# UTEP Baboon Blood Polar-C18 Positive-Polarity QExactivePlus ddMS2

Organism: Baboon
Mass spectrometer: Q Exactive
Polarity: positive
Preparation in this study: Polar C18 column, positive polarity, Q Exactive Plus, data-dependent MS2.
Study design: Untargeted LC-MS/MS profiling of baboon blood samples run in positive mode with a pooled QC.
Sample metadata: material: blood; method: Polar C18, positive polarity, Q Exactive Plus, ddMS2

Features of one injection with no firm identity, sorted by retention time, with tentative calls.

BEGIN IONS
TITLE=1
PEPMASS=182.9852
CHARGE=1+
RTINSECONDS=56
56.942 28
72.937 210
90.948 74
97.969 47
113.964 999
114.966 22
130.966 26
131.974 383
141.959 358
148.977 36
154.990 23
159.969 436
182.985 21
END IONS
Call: Reads as inorganic or metal-containing ion. Confidence 0.80.

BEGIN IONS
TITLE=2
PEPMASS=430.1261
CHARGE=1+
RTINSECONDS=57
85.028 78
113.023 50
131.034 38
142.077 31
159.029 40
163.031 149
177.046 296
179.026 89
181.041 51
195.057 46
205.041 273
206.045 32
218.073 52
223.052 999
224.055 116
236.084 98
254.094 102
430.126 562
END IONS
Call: Likely formula C19H24ClNO8 ([M+H]+, ion C19H25ClNO8+). Class: Organooxygen compounds. Confidence 0.88.
Annotated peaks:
85.028: C4H5O2+
113.023: C5H5O3+
163.031: C10H8Cl+
177.046: C11H10Cl+
179.026: C10H8ClO+
181.041: C10H10ClO+
195.057: C11H12ClO+
205.041: C12H10ClO+
218.073: C13H13ClN+
223.052: C12H12ClO2+
236.084: C13H15ClNO+
254.094: C13H17ClNO2+
430.126: C19H25ClNO8+ precursor
Possible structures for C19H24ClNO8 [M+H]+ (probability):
0.13 CNC1(c2ccccc2Cl)CCCC(OC2OC(C(=O)O)C(O)C(O)C2O)C1=O (in silico)
0.05 CNC1(c2ccccc2Cl)CC(OC2OC(C(=O)O)C(O)C(O)C2O)CCC1=O (in silico)
0.82 none of these

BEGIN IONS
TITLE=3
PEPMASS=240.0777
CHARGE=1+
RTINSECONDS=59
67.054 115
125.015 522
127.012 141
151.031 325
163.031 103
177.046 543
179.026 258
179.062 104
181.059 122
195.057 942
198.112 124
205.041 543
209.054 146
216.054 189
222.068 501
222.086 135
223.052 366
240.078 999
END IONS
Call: Reads as calcium adduct ion (CaC9H16N2O3+). Confidence 0.61.

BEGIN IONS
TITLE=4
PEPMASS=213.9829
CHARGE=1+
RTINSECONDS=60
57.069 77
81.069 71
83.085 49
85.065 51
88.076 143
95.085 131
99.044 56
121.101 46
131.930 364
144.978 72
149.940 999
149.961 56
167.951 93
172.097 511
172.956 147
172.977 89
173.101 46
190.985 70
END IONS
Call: No formula scored well. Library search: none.

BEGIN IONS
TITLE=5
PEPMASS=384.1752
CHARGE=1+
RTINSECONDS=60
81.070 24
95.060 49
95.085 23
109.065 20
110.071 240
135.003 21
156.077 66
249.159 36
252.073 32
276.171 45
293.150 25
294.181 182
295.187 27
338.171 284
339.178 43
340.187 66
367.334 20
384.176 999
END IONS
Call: Precursor loses CH2O2 to 338.171. Small ions: 156.077 C6H10N3O2+, 110.071 C5H8N3+, 109.065 C7H9O+, 95.085 C7H11+, 95.060 C5H7N2+, 81.070 C6H9+. Tentative formulas, best first: C17H26N3O7+ (86% of fragment height). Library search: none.

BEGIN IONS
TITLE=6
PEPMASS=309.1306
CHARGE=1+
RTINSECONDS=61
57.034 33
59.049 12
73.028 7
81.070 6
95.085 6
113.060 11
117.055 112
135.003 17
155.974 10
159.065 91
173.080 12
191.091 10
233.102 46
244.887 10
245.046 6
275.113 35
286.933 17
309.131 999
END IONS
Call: Tentatively C=C(C)C(=O)OCCOCCOCCOC(=O)C(=C)C (C14H22O6, [M+Na]+). This ion alone may not settle the call. Confidence 0.64.
Annotated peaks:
57.034: C3H5O+
59.049: C3H7O+
73.028: C3H5O2+
81.070: C6H9+
95.085: C7H11+
113.060: C6H9O2+
117.055: C5H9O3+
159.065: C7H11O4+
173.080: C8H13O4+
191.091: C8H15O5+
233.102: C10H17O6+ (loss of C4H5Na)
309.131: C14H22NaO6+ precursor

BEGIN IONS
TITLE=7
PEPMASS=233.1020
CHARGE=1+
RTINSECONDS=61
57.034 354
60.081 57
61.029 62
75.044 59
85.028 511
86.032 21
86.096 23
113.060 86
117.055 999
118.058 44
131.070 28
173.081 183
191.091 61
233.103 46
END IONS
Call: Tentative composition C10H17O6+. Confidence 0.69.
Annotated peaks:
57.034: C3H5O+
61.029: C2H5O2+
75.044: C3H7O2+
85.028: C4H5O2+
113.060: C6H9O2+
117.055: C5H9O3+
173.081: C8H13O4+ (loss of C2H4O2)
191.091: C8H15O5+ (loss of C2H2O)
233.103: C10H17O6+ precursor

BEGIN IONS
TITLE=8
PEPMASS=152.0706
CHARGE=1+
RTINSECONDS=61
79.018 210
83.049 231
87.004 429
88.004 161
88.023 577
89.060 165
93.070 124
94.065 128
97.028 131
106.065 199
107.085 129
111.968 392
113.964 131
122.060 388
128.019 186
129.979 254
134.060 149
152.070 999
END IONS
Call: Tentative composition C8H10NO2+.

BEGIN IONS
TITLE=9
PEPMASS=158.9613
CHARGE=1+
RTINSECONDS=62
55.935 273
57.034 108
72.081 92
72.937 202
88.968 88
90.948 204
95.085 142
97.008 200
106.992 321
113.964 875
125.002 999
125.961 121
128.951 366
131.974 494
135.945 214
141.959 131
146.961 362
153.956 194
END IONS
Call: Reads as inorganic or metal-containing ion. Confidence 0.80.

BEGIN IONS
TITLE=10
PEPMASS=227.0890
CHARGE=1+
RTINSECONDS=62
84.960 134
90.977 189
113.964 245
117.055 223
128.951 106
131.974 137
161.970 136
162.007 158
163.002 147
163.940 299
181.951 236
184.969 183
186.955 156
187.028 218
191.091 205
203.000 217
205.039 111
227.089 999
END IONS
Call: Small ions: 117.055 C5H9O3+. No formula scored well. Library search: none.

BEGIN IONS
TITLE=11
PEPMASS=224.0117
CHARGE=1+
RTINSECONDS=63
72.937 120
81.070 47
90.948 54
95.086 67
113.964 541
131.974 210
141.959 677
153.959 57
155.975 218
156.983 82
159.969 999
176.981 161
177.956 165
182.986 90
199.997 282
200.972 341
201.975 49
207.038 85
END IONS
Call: Reads as inorganic or metal-containing ion. Confidence 0.80.

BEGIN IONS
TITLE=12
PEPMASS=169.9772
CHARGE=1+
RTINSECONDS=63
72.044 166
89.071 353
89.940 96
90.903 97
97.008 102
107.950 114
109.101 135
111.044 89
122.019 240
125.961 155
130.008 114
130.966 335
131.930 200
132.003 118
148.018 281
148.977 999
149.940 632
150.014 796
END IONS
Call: Reads as iron adduct ion (FeC4H6N2O2+). This scan alone may not settle the call. Confidence 0.86.

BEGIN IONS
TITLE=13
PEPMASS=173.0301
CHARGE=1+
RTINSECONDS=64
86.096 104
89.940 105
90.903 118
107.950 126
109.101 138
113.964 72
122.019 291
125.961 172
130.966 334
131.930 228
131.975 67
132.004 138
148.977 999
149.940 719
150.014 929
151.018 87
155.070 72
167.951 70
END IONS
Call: Reads as inorganic or metal-containing ion. Confidence 0.80.

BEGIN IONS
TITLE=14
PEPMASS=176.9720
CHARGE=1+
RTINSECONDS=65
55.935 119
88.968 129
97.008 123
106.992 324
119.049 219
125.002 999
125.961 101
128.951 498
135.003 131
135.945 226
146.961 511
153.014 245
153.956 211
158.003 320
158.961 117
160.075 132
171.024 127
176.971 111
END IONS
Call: Reads as inorganic or metal-containing ion. Confidence 0.80.

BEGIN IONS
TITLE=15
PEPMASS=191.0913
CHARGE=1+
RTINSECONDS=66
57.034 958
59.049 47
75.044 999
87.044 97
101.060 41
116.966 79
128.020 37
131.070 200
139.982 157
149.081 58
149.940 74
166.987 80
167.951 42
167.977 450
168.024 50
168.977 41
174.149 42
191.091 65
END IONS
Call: Likely formula C8H14O5 ([M+H]+, ion C8H15O5+). Confidence 0.78.
Annotated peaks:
57.034: C3H5O+
59.049: C3H7O+
75.044: C3H7O2+
87.044: C4H7O2+
101.060: C5H9O2+ (loss of C3H6O3)
131.070: C6H11O3+ (loss of C2H4O2)
149.081: C6H13O4+ (loss of C2H2O)
191.091: C8H15O5+ precursor

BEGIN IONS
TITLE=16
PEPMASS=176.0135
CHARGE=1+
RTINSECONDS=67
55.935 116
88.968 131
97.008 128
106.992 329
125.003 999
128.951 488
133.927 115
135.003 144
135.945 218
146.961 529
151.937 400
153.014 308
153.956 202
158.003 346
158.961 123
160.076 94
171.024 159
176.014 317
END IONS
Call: Reads as iron adduct ion (FeC5H12O3+). Confidence 0.97.

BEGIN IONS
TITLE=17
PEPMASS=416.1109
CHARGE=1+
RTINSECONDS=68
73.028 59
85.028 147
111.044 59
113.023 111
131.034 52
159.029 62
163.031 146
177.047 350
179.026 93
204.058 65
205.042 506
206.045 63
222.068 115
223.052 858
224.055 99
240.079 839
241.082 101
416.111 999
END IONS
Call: Tentative composition C18H23ClNO8+. Class: Organooxygen compounds. Confidence 0.69.
Annotated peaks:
73.028: C3H5O2+
85.028: C4H5O2+
111.044: C6H7O2+
113.023: C5H5O3+
131.034: C5H7O4+
159.029: C6H7O5+
163.031: C10H8Cl+
177.047: C11H10Cl+
179.026: C10H8ClO+
204.058: C12H11ClN+
205.042: C12H10ClO+
222.068: C12H13ClNO+
223.052: C12H12ClO2+
240.079: C12H15ClNO2+
416.111: C18H23ClNO8+ precursor
Possible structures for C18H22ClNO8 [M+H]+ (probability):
0.14 NC1(c2ccccc2Cl)CCCC(OC2OC(C(=O)O)C(O)C(O)C2O)C1=O (in silico)
0.86 none of these

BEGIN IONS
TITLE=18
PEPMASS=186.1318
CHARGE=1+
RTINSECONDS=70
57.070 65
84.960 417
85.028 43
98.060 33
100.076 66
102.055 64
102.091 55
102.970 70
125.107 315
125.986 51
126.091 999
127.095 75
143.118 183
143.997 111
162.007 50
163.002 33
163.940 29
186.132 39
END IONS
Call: Likely formula C9H16N2O2 ([M+H]+, ion C9H17N2O2+). What was isolated is the M+1 isotope of that ion. Confidence 0.83.

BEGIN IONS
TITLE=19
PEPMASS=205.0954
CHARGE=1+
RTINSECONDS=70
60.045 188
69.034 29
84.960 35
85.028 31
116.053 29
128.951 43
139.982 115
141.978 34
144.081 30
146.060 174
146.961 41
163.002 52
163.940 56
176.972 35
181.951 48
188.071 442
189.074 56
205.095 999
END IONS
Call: Small ions: 144.081 C10H10N+, 85.028 C4H5O2+, 69.034 C4H5O+, 60.045 C2H6NO+. No formula scored well. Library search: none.

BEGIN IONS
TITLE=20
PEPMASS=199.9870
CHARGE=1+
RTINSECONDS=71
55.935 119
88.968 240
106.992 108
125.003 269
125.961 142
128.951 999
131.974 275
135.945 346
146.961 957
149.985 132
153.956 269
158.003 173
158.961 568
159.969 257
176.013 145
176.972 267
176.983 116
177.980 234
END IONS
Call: Reads as inorganic or metal-containing ion. Confidence 0.80.

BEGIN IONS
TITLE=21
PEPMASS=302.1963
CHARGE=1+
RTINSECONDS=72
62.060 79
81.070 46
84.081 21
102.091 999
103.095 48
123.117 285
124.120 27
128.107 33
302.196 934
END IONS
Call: Tentatively CC1(C)CC(OC(=O)CCC(=O)O)CC(C)(C)N1CCO (C15H27NO5, [M+H]+). Confidence 0.66.
Annotated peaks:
62.060: C2H8NO+
81.070: C6H9+
102.091: C5H12NO+
123.117: C9H15+
302.196: C15H28NO5+ precursor
Possible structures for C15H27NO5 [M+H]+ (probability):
0.66 CC1(C)CC(OC(=O)CCC(=O)O)CC(C)(C)N1CCO
0.05 CC1(C)CC(O)CC(C)(C)N1CCOC(=O)CCC(=O)O
0.04 CCON1C(C)(C)CC(OC(=O)CCC(=O)O)CC1(C)C
0.03 CC(O)N1C(C)(C)CC(OC(=O)CCC(=O)O)CC1(C)C
0.22 none of these

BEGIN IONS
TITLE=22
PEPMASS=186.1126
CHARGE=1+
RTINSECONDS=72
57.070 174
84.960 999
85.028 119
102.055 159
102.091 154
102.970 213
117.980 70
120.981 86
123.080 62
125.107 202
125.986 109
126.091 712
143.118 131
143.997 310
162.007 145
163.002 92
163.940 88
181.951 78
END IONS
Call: Tentative composition C9H16NO3+. This scan alone may not settle the call. Much of the strong signal is not assigned to this ion.

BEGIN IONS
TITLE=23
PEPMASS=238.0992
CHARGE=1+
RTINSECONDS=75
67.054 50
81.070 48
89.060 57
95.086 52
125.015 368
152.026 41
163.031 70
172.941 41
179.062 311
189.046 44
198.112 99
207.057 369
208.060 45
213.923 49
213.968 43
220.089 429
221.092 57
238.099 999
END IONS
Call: [M+H]+ of C13H16ClNO, probably Ketamine, CNC1(c2ccccc2Cl)CCCCC1=O. Class: Benzene and substituted derivatives. Confidence 0.80.
Annotated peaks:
67.054: C5H7+
81.070: C6H9+
95.086: C7H11+
125.015: C7H6Cl+ chlorobenzyl
152.026: C8H7ClN+ (loss of C5H10O)
163.031: C10H8Cl+ (loss of C3H9NO)
179.062: C11H12Cl+ (loss of C2H5NO)
189.046: C12H10Cl+ (loss of CH7NO)
207.057: C12H12ClO+ (loss of CH5N)
220.089: C13H15ClN+ (loss of H2O)
238.099: C13H17ClNO+ precursor
Possible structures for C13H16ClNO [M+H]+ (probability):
0.80 Ketamine, CNC1(c2ccccc2Cl)CCCCC1=O
0.05 1-(2-Chloro-N-methylbenzimidoyl)cyclopentanol, CN=C(c1ccccc1Cl)C1(O)CCCC1
0.04 1-(2-chlorophenyl)-2-methyliminocyclohexan-1-ol, CN=C1CCCCC1(O)c1ccccc1Cl
0.11 none of these

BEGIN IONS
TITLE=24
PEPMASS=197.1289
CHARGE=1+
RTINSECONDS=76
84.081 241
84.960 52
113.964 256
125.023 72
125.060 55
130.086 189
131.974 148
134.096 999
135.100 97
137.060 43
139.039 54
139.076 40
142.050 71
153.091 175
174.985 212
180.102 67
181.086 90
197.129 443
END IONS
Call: Tentatively alpha-Amino-1H-pyrrole-1-hexanoic acid, NC(CCCCn1cccc1)C(=O)O (C10H16N2O2, [M+H]+). Confidence 0.51.
Annotated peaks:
84.081: C5H10N+
125.060: C7H9O2+ (loss of C3H8N2)
130.086: C6H12NO2+ (loss of C4H5N)
134.096: C9H12N+ (loss of CH5NO2)
137.060: C8H9O2+ (loss of C2H8N2)
153.091: C9H13O2+ (loss of CH4N2)
180.102: C10H14NO2+ (loss of NH3)
197.129: C10H17N2O2+ precursor
Possible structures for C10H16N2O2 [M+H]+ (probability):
0.51 alpha-Amino-1H-pyrrole-1-hexanoic acid, NC(CCCCn1cccc1)C(=O)O
0.49 none of these

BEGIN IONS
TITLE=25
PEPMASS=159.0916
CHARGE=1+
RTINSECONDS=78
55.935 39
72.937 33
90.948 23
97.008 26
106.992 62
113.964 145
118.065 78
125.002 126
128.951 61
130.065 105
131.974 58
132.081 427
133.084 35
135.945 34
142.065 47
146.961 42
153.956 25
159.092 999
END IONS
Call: Ion formula C10H11N2+; adduct and structure open. This scan alone may not settle the call. Confidence 0.94.
Annotated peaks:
118.065: C8H8N+ (loss of C2H3N)
130.065: C9H8N+ (loss of CH3N)
132.081: C9H10N+ (loss of HCN)
142.065: C10H8N+ (loss of NH3)
159.092: C10H11N2+ precursor
